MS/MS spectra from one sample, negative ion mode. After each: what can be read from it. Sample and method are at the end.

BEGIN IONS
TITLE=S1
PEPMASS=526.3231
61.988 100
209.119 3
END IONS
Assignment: Candidate ion formulas, none certain: C24H48NO11- (93% of fragment height). Energy setting: 27.5.

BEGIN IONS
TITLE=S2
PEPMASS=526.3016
59.014 5 C2H3O2-
61.988 100
71.014 2
96.960 2
111.082 2
183.139 3
209.119 2
253.093 7 C9H17O8-
291.197 35 C18H27O3-
401.309 2
463.307 7
END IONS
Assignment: Best ion formula, uncertain: C27H44NO9-. Energy setting: 27.5.

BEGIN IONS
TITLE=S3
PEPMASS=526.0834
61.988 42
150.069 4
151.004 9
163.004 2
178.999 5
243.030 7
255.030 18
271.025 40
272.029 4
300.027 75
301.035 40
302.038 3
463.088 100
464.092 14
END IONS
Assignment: Candidate ion formulas, none certain: C25H21ClN3O6S- (100% of fragment height). Energy setting: 27.5.

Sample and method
Source given for the study: Quercus aliena var. acutiserrata
Acquired on: Q Exactive
Study: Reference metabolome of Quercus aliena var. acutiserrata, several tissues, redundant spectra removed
